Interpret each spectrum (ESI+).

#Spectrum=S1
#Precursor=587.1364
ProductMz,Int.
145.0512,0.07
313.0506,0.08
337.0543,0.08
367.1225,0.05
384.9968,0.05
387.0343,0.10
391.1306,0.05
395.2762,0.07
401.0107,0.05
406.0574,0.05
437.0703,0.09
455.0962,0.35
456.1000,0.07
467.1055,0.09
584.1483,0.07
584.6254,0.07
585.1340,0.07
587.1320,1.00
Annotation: Ion formula probably C26H28NaO14+. Confidence 0.78. Retention 136 s.
Peak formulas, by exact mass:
  384.9968 C12H10NaO13+
  587.1320 C26H28NaO14+ precursor

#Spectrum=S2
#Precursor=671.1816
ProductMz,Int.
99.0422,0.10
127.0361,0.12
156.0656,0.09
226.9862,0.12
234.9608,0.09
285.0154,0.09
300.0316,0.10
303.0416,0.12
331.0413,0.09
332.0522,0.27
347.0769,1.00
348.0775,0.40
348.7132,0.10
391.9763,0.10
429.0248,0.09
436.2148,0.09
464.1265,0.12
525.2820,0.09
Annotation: Likely formula C29H34O18 ([M+H]+, ion C29H35O18+). Confidence 0.82. Retention 137 s.
Peak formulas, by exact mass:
  99.0422 C5H7O2+
  331.0413 C16H11O8+
  347.0769 C17H15O8+
  429.0248 C16H13O14+

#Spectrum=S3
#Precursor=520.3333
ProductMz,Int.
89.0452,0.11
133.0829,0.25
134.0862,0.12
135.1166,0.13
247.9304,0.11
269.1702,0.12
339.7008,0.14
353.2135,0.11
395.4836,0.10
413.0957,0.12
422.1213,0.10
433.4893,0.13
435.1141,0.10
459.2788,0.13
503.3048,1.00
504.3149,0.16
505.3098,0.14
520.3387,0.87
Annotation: Losses from the precursor: NH3 to 503.3048. Fragments with one fitting formula: 135.1166 C10H15+. Formula: undetermined. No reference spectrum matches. Retention 137 s.

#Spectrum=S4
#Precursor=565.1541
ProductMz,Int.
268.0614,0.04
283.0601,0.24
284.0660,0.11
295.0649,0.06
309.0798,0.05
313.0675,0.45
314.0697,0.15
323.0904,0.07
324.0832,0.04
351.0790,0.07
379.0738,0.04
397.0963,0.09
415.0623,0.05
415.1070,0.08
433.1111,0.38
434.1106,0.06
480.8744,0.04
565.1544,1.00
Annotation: [M+H]+ of C26H28O14; a weak lead is O=c1cc(-c2ccc(O)cc2)oc2c(C3OC(CO)C(O)C(O)C3OC3OC(CO)C(O)C3O)c(O)cc(O)c12 or something close to it. Confidence 0.51. Retention 139 s.
Structure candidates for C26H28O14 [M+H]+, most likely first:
  Isovitexin 2''-O-arabinoside, O=c1cc(-c2ccc(O)cc2)oc2cc(O)c(C3OC(CO)C(O)C(O)C3OC3OCC(O)C(O)C3O)c(O)c12 (0.10)
  O=c1cc(-c2ccc(O)cc2)oc2c(C3OC(CO)C(O)C(O)C3OC3OCC(O)C(O)C3O)c(O)cc(O)c12 (0.06)
  O=c1cc(-c2ccc(O)cc2)oc2c(C3OC(CO)C(O)C(O)C3OC3OC(CO)C(O)C3O)c(O)cc(O)c12 (0.04)
  something else (0.80)
Peak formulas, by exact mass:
  283.0601 C16H11O5+
  295.0649 C10H15O10+
  309.0798 C11H17O10+
  313.0675 C17H13O6+
  323.0904 C19H15O5+
  351.0790 C9H19O14+
  397.0963 C14H21O13+
  415.0623 C20H15O10+
  415.1070 C14H23O14+
  433.1111 C21H21O10+
  565.1544 C26H29O14+ precursor

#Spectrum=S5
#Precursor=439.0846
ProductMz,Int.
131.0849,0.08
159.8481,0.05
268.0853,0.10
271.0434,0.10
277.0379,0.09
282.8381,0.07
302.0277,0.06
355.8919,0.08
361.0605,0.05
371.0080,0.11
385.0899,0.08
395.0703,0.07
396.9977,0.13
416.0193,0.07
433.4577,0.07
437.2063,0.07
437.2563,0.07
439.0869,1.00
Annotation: The ion is C17H20NaO12+. This ion alone may not settle the call. Retention 143 s.

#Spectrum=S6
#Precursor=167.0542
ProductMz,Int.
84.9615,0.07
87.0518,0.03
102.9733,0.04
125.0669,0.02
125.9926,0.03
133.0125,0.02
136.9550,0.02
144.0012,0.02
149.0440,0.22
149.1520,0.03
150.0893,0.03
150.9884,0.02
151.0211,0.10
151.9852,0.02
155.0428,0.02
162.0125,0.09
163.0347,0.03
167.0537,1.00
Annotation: Ion formula probably C5H11O6+. This scan alone may not settle the call. Retention 145 s.

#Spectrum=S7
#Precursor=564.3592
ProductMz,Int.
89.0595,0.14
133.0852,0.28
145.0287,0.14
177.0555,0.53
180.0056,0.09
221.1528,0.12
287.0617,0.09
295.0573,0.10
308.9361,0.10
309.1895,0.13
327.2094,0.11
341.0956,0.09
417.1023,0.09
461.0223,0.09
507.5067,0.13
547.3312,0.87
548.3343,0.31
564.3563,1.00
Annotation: [M+NH4]+ of C24H50O13; a weak lead is dodecaethylene glycol, OCCOCCOCCOCCOCCOCCOCCOCCOCCOCCOCCOCCO or something close to it. Confidence 0.65. Retention 145 s.
Structure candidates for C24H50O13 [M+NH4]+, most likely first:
  dodecaethylene glycol, OCCOCCOCCOCCOCCOCCOCCOCCOCCOCCOCCOCCO (0.43)
  something else (0.57)
Peak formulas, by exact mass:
  89.0595 C4H9O2+
  133.0852 C6H13O3+
  145.0287 C9H5O2+
  177.0555 C10H9O3+
  221.1528 C14H21O2+
  287.0617 C8H15O11+
  309.1895 C14H29O7+
  547.3312 C24H51O13+ (NH3 lost)
  564.3563 C24H54NO13+ precursor

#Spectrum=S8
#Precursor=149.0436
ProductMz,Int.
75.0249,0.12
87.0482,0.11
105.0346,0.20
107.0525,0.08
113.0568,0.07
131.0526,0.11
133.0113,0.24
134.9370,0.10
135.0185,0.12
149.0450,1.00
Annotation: The ion is C6H13S2+. This scan alone may not settle the call. Retention 145 s.

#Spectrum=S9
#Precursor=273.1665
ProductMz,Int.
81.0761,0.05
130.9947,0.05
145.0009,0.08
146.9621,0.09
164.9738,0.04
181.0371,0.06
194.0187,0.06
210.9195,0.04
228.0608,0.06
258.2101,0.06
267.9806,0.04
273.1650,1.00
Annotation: The ion is C12H26NaO5+. This ion alone may not settle the call. Retention 145 s.

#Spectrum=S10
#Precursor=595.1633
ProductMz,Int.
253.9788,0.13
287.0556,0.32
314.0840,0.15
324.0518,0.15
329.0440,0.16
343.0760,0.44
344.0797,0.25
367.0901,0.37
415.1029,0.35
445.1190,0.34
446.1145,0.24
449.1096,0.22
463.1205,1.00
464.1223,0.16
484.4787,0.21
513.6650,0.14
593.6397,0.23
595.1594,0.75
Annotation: Ion formula probably C27H31O15+. Retention 147 s.

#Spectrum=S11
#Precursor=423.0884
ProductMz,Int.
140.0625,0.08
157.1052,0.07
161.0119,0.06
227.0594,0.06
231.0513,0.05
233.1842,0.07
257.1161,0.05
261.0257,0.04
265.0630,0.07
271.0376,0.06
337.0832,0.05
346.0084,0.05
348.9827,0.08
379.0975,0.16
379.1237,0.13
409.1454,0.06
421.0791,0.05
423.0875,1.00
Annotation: Ion formula probably C17H20NaO11+. This scan alone may not settle the call. Retention 148 s.

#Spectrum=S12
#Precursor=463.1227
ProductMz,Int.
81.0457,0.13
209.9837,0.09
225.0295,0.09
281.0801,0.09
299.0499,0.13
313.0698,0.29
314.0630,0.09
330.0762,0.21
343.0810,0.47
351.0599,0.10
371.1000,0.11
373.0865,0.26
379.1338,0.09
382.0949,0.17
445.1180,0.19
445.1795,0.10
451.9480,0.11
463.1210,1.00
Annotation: The ion is C22H23O11+. This scan alone may not settle the call. Retention 150 s.

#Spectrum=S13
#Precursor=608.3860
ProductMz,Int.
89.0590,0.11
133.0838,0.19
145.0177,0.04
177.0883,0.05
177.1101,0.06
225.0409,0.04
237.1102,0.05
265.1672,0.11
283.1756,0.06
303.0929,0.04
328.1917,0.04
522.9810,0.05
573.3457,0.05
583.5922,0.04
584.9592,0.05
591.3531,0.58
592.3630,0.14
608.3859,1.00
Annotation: [M+NH4]+ of C26H54O14, probably HO-PEG13-OH, OCCOCCOCCOCCOCCOCCOCCOCCOCCOCCOCCOCCOCCO. This scan alone may not settle the call. Confidence 0.80. Retention 152 s.
Structure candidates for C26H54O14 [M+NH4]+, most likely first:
  HO-PEG13-OH, OCCOCCOCCOCCOCCOCCOCCOCCOCCOCCOCCOCCOCCO (0.80)
  something else (0.20)
Peak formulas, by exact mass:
  89.0590 C4H9O2+ from *CCOCCO
  237.1102 C13H17O4+
  283.1756 C12H27O7+ from *OCCOCCOCCOCCOCCOCCO
  303.0929 C9H19O11+
  328.1917 C20H26NO3+
  573.3457 C26H53O13+ (H2O + NH3 lost)
  591.3531 C26H55O14+ (NH3 lost)
  608.3859 C26H58NO14+ precursor

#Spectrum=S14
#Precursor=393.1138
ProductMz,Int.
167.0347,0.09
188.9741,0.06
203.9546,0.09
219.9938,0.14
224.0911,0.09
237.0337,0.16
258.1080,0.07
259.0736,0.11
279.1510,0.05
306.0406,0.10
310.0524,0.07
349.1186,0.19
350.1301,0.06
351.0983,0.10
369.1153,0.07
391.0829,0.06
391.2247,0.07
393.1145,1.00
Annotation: Ion formula probably C17H22NaO9+. This ion alone may not settle the call. Retention 156 s.

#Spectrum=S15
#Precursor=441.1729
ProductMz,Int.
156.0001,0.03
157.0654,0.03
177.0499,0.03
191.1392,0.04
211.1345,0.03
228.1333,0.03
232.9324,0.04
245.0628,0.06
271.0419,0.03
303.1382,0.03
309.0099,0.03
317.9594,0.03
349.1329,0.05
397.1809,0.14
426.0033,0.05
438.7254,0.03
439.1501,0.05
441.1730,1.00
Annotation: Ion formula probably C19H30NaO10+. This scan alone may not settle the call. Retention 156 s.

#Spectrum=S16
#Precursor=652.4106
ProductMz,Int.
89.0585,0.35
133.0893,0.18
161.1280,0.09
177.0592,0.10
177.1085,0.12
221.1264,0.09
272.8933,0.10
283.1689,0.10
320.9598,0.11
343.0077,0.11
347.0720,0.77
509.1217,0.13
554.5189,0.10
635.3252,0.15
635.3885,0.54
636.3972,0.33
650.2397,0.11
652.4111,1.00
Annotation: Ion formula probably C28H62NO15+. This scan alone may not settle the call. Retention 159 s.

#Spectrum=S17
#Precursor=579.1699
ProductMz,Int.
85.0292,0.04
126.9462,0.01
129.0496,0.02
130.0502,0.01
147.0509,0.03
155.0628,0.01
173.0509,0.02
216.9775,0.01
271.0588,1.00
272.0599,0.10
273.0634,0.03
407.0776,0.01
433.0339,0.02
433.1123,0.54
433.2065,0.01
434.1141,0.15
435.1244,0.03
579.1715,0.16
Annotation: [M+H]+ of C27H30O14; a weak lead is Isorhoifolin, CC1OC(OCC2OC(Oc3cc(O)c4c(=O)cc(-c5ccc(O)cc5)oc4c3)C(O)C(O)C2O)C(O)C(O)C1O or something close to it. Confidence 0.67. Retention 161 s.
Structure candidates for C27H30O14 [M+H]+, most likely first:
  Isorhoifolin, CC1OC(OCC2OC(Oc3cc(O)c4c(=O)cc(-c5ccc(O)cc5)oc4c3)C(O)C(O)C2O)C(O)C(O)C1O (0.67)
  something else (0.33)
Peak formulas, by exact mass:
  85.0292 C4H5O2+
  271.0588 C15H11O5+
  433.1123 C21H21O10+
  579.1715 C27H31O14+ precursor

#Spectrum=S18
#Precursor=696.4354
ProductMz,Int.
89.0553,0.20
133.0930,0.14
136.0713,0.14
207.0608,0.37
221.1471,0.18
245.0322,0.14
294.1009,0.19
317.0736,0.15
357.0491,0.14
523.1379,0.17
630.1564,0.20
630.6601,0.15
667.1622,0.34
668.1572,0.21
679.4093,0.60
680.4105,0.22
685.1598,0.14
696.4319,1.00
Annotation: The ion is C30H66NO16+. This scan alone may not settle the call. Much of the strong signal is not assigned to this ion. Retention 165 s.

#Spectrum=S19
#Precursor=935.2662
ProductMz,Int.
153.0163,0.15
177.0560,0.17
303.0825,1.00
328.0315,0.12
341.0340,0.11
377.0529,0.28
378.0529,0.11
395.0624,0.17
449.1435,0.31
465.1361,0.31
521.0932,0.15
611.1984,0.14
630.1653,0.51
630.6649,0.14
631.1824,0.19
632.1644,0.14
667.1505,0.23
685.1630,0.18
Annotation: Ion formula probably C39H51O26+. Confidence 0.83. Retention 167 s.
Peak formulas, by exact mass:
  153.0163 C7H5O4+
  303.0825 C16H15O6+
  377.0529 C10H17O15+
  449.1435 C22H25O10+
  631.1824 C27H35O17+

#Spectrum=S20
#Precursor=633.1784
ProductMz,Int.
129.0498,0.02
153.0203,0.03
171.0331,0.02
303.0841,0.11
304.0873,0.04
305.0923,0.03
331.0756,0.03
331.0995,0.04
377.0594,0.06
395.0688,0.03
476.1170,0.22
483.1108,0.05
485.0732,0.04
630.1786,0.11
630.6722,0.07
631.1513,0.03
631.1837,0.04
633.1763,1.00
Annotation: Ion formula probably C28H34NaO15+. Confidence 0.86. Retention 167 s.
Structure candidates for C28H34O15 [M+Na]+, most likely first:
  Hesperidin, COc1ccc(C2CC(=O)c3c(O)cc(OC4OC(COC5OC(C)C(O)C(O)C5O)C(O)C(O)C4O)cc3O2)cc1O (0.22)
  Clematin, COc1cc(C2CC(=O)c3c(O)cc(OC4OC(COC5OC(C)C(O)C(O)C5O)C(O)C(O)C4O)cc3O2)ccc1O (0.06)
  Neohesperidin, COc1ccc(C2CC(=O)c3c(O)cc(OC4OC(CO)C(O)C(O)C4OC4OC(C)C(O)C(O)C4O)cc3O2)cc1O (0.03)
  something else (0.69)
Peak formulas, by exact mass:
  377.0594 C19H14NaO7+
  395.0688 C19H16NaO8+
  633.1763 C28H34NaO15+ precursor

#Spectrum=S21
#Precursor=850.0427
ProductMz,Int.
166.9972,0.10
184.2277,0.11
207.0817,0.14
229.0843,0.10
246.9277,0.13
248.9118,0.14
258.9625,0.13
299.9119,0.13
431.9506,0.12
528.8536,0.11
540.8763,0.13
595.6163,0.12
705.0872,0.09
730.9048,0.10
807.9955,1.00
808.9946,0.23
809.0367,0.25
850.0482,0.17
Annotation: Losses from the precursor: C3H6 to 807.9955. Formula: undetermined. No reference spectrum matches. Retention 175 s.

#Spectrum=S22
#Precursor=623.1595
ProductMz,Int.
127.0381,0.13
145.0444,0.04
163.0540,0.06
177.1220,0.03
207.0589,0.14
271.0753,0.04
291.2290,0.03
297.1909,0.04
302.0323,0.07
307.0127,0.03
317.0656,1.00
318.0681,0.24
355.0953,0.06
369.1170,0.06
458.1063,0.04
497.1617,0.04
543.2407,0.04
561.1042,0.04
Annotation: [M+H]+ of C28H30O16; a weak lead is COc1cc(-c2oc3cc(O)cc(O)c3c(=O)c2OC2OC(COC(=O)CC(C)(O)CC(=O)O)C(O)C(O)C2O)ccc1O or something close to it. Confidence 0.52. Retention 179 s.
Structure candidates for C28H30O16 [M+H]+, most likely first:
  COc1cc(-c2oc3cc(O)cc(O)c3c(=O)c2OC2OC(COC(=O)CC(C)(O)CC(=O)O)C(O)C(O)C2O)ccc1O (0.52)
  something else (0.48)
Peak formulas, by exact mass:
  127.0381 C6H7O3+
  163.0540 C13H7+
  317.0656 C16H13O7+
  369.1170 C17H21O9+

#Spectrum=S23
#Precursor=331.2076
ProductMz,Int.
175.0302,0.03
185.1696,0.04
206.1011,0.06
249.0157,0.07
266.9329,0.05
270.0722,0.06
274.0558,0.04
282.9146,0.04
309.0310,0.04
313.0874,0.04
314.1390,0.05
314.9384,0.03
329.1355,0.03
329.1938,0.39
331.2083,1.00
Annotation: The ion is C15H32NaO6+. This ion alone may not settle the call. Retention 184 s.

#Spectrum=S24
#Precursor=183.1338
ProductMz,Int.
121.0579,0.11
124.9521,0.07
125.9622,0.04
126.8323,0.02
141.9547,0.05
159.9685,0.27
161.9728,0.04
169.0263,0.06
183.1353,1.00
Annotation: Ion formula probably C9H20NaO2+. This ion alone may not settle the call. Retention 198 s.

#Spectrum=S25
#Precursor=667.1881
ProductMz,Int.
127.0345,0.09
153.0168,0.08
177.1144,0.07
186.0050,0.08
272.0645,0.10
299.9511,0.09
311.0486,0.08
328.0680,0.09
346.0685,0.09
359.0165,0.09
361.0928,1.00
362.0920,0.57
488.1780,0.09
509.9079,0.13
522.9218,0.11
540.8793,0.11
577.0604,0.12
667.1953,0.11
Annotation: Ion formula probably C30H35O17+. Confidence 0.77. Retention 213 s.
Peak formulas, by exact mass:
  153.0168 C7H5O4+

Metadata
Source: Citrus sinensis
MS platform: maXis 4G
Study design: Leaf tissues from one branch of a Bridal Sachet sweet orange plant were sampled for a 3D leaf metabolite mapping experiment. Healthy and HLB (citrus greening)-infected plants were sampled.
Material: leaf
Extract: ethanol (100%)
Title: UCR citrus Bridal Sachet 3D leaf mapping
Keywords: citrus, orange, HLB, greening, leaf
Repository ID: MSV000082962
